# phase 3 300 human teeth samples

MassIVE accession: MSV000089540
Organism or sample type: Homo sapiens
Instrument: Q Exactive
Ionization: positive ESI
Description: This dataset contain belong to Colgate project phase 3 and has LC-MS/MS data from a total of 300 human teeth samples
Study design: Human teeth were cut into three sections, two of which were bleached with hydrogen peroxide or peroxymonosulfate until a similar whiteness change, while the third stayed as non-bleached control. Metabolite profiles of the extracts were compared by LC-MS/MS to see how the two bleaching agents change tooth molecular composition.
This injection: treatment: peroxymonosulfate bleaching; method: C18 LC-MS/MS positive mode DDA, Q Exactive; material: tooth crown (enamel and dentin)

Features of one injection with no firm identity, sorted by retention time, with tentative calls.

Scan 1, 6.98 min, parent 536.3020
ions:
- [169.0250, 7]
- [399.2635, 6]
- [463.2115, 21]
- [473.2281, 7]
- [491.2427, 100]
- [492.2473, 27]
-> Candidate ion formulas, none certain: C32H42NO6+ 0.20. Fragments with one fitting formula: 169.0250 C6H5N2O4+.

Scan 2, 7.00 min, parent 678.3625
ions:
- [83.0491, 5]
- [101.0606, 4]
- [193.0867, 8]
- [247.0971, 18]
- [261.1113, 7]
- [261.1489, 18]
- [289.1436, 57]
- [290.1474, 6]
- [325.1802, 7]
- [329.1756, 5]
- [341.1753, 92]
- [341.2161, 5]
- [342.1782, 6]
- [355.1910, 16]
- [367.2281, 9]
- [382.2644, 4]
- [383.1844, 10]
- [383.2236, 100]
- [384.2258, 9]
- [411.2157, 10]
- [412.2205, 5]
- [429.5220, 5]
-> Ion formula probably C39H52NO9+. Estimated probability 0.55.
Peak assignments: 383.2236 C24H31O4+; 367.2281 C24H31O3+; 355.1910 C22H27O4+; 341.1753 C21H25O4+; 329.1756 C20H25O4+; 325.1802 C21H25O3+; 289.1436 C17H21O4+; 261.1489 C16H21O3+; 247.0971 C14H15O4+; 193.0867 C11H13O3+; 101.0606 C5H9O2+; 83.0491 C5H7O+

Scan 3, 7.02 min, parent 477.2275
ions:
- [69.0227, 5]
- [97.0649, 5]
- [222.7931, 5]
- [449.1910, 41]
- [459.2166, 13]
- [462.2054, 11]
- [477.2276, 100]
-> Mass differences fit H2O to 459.2166. Fragments with one fitting formula: 97.0649 C6H9O+.

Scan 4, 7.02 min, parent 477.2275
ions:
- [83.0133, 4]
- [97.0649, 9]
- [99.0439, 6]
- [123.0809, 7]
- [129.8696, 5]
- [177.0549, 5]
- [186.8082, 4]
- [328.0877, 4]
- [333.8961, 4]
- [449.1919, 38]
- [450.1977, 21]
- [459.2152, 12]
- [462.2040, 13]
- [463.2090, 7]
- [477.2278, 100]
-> Fragments with one fitting formula: 99.0439 C5H7O2+, 97.0649 C6H9O+, 83.0133 C4H3O2+.

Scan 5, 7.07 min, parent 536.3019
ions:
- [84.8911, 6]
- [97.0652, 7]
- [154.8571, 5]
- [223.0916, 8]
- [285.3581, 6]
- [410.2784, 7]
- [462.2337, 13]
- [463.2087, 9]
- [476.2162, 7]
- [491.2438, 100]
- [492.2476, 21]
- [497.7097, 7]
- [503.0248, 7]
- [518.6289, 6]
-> Mass differences fit C2H7N to 491.2438. Fragments with one fitting formula: 97.0652 C6H9O+.

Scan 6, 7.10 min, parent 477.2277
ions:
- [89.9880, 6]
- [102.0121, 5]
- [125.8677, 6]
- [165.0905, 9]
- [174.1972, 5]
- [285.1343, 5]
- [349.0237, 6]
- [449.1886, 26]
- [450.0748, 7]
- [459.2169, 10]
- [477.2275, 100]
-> Mass differences fit H2O to 459.2169. Fragments with one fitting formula: 174.1972 C9H24N3+.

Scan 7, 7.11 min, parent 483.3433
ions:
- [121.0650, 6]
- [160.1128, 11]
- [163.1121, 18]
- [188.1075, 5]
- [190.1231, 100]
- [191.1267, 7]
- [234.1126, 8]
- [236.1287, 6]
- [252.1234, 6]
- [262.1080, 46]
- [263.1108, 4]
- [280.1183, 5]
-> Ion formula probably C26H47N2O6+. This ion alone may not settle the call. Estimated probability 0.71.
Peak assignments: 262.1080 C14H16NO4+; 252.1234 C13H18NO4+; 236.1287 C13H18NO3+; 234.1126 C13H16NO3+; 190.1231 C12H16NO+; 188.1075 C12H14NO+; 163.1121 C11H15O+; 160.1128 C11H14N+; 121.0650 C8H9O+

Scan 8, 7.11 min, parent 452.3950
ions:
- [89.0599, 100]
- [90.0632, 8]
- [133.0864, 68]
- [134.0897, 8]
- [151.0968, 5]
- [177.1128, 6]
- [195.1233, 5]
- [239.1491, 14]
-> Likely CCCCCCCCCCCCCCOCCOCCOCCOCCOCCO or a close isomer (C24H50O6, [M+NH4]+). Class: Organooxygen compounds. Estimated probability 0.73.
Peak assignments: 239.1491 C10H23O6+; 195.1233 C8H19O5+; 151.0968 C6H15O4+
Chance of each structure for C24H50O6 [M+NH4]+: 0.73 CCCCCCCCCCCCCCOCCOCCOCCOCCOCCO; 0.27 not listed

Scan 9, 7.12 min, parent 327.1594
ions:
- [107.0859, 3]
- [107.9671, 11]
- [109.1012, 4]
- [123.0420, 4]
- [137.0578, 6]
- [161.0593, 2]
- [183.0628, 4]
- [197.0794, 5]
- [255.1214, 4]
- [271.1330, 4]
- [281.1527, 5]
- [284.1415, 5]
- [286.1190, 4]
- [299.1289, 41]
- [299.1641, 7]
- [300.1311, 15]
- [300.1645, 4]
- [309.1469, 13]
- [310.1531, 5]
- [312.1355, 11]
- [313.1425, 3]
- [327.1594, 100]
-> Composition C20H23O4+; not identified further. May be an in-source fragment.

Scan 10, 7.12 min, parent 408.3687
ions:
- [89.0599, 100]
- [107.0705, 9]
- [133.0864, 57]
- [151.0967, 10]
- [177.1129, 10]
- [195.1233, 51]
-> Tentatively 2-[2-[2-(2-tetradecoxyethoxy)ethoxy]ethoxy]ethanol, CCCCCCCCCCCCCCOCCOCCOCCOCCO or a related isomer (C22H46O5, [M+NH4]+). Class: Organooxygen compounds. Estimated probability 0.65.
Peak assignments: 195.1233 C8H19O5+; 151.0967 C6H15O4+; 107.0705 C4H11O3+
Chance of each structure for C22H46O5 [M+NH4]+: 0.65 2-[2-[2-(2-tetradecoxyethoxy)ethoxy]ethoxy]ethanol, CCCCCCCCCCCCCCOCCOCCOCCOCCO; 0.35 not listed

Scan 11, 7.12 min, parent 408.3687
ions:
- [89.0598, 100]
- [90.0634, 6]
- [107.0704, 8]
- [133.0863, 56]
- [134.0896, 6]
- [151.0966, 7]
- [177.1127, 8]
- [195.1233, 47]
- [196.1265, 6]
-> Tentatively 2-[2-[2-(2-tetradecoxyethoxy)ethoxy]ethoxy]ethanol, CCCCCCCCCCCCCCOCCOCCOCCOCCO or a related isomer (C22H46O5, [M+NH4]+). Class: Organooxygen compounds. Estimated probability 0.64.
Peak assignments: 195.1233 C8H19O5+; 151.0966 C6H15O4+; 107.0704 C4H11O3+
Chance of each structure for C22H46O5 [M+NH4]+: 0.64 2-[2-[2-(2-tetradecoxyethoxy)ethoxy]ethoxy]ethanol, CCCCCCCCCCCCCCOCCOCCOCCOCCO; 0.36 not listed

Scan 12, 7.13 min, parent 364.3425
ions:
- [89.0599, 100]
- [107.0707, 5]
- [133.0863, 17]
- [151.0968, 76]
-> Tentatively 2-[2-(2-tetradecoxyethoxy)ethoxy]ethanol, CCCCCCCCCCCCCCOCCOCCOCCO or a related isomer (C20H42O4, [M+NH4]+). Class: Organooxygen compounds. Estimated probability 0.60.
Peak assignments: 151.0968 C6H15O4+; 107.0707 C4H11O3+
Chance of each structure for C20H42O4 [M+NH4]+: 0.60 2-[2-(2-tetradecoxyethoxy)ethoxy]ethanol, CCCCCCCCCCCCCCOCCOCCOCCO; 0.40 not listed

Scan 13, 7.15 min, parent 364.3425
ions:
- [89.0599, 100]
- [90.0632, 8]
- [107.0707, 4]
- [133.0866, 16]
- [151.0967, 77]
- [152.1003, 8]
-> Tentatively 2-[2-(2-tetradecoxyethoxy)ethoxy]ethanol, CCCCCCCCCCCCCCOCCOCCOCCO or a related isomer (C20H42O4, [M+NH4]+). Class: Organooxygen compounds. Estimated probability 0.59.
Peak assignments: 151.0967 C6H15O4+; 107.0707 C4H11O3+
Chance of each structure for C20H42O4 [M+NH4]+: 0.59 2-[2-(2-tetradecoxyethoxy)ethoxy]ethanol, CCCCCCCCCCCCCCOCCOCCOCCO; 0.41 not listed

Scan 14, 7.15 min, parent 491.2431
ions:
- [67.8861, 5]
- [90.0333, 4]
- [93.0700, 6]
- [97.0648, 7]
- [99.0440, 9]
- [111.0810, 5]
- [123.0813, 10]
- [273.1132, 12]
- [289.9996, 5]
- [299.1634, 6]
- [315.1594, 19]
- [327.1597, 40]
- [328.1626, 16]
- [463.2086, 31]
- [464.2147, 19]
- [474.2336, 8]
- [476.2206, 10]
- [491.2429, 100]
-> Fragments with one fitting formula: 111.0810 C7H11O+, 99.0440 C5H7O2+, 97.0648 C6H9O+, 93.0700 C7H9+.

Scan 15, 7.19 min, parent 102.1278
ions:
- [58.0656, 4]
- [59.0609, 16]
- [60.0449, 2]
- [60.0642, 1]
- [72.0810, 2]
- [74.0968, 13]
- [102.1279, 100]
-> Composition C6H16N+; not identified further. Class: Organonitrogen compounds. Estimated probability 0.97.
Peak assignments: 102.1279 C6H16N+ (precursor); 74.0968 C4H12N+ loss of C2H4; 72.0810 C4H10N+ loss of C2H6; 58.0656 C3H8N+ loss of C3H8

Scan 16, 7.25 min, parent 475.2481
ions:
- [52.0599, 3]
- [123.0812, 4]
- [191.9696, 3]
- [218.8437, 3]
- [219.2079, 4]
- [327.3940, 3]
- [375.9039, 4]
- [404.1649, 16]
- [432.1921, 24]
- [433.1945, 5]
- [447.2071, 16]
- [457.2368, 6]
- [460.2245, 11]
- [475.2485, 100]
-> Ion formula probably C30H35O5+. This ion alone may not settle the call.

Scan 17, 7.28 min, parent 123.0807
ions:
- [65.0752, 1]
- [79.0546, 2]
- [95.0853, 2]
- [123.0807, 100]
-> Likely formula C8H10O ([M+H]+, ion C8H11O+). Estimated probability 0.73.
Peak assignments: 95.0853 C7H11+ loss of CO; 79.0546 C6H7+ loss of C2H4O

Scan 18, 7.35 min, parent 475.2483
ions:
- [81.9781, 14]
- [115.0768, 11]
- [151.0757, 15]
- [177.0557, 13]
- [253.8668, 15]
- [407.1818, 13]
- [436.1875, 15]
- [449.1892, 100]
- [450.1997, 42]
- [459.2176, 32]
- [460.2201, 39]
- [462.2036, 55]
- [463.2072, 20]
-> Ion formula probably C30H35O5+. This ion alone may not settle the call. Some main peaks are unassigned, so the spectrum may be mixed.

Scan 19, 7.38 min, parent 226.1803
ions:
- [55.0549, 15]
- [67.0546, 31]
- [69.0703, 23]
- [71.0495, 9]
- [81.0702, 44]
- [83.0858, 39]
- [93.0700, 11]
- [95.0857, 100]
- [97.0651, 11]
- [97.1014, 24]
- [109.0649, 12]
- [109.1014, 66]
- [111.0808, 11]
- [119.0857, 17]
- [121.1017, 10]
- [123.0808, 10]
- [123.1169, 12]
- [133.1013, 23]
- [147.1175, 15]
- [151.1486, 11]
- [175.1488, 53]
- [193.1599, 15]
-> Ion formula probably C13H24NO2+. Estimated probability 0.85.
Peak assignments: 151.1486 C11H19+ loss of C2H5NO2; 147.1175 C11H15+ loss of C2H9NO2; 133.1013 C10H13+ loss of C3H11NO2; 123.1169 C9H15+ loss of C4H9NO2; 121.1017 C9H13+ loss of C4H11NO2; 119.0857 C9H11+ loss of C4H13NO2; 111.0808 C7H11O+ loss of C6H13NO; 109.1014 C8H13+ loss of C5H11NO2; 109.0649 C7H9O+ loss of C6H15NO; 97.1014 C7H13+ loss of C6H11NO2; 97.0651 C6H9O+ loss of C7H15NO; 95.0857 C7H11+ loss of C6H13NO2; 93.0700 C7H9+ loss of C6H15NO2; 83.0858 C6H11+ loss of C7H13NO2; 81.0702 C6H9+ loss of C7H15NO2; 71.0495 C4H7O+ loss of C9H17NO; 69.0703 C5H9+ loss of C8H15NO2; 67.0546 C5H7+ loss of C8H17NO2; 55.0549 C4H7+ loss of C9H17NO2

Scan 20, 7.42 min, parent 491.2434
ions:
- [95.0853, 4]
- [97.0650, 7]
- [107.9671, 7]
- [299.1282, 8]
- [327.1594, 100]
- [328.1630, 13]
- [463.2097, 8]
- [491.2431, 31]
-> Ion formula probably C30H35O6+. This scan alone may not settle the call. Estimated probability 0.77.
Peak assignments: 491.2431 C30H35O6+ (precursor); 327.1594 C20H23O4+ loss of C10H12O2; 299.1282 C18H19O4+ loss of C12H16O2; 97.0650 C6H9O+; 95.0853 C7H11+

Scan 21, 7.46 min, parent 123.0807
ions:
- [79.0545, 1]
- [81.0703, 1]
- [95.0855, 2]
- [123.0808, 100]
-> Likely formula C8H10O ([M+H]+, ion C8H11O+). Estimated probability 0.88.
Peak assignments: 95.0855 C7H11+ loss of CO; 81.0703 C6H9+ loss of C2H2O; 79.0545 C6H7+ loss of C2H4O
Chance of each structure for C8H10O [M+H]+: 0.08 1-methylbicyclo[3.2.0]hept-2-en-6-one, CC12C=CCC1C(=O)C2; 0.04 octa-1,3,6-trien-1-one, CC=CCC=CC=C=O; 0.88 not listed

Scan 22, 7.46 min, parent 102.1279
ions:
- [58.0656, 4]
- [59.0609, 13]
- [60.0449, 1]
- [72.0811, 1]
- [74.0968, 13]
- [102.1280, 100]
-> Composition C6H16N+; not identified further. Class: Organonitrogen compounds. Estimated probability 1.00.
Peak assignments: 102.1280 C6H16N+ (precursor); 74.0968 C4H12N+ loss of C2H4; 72.0811 C4H10N+ loss of C2H6; 58.0656 C3H8N+ loss of C3H8
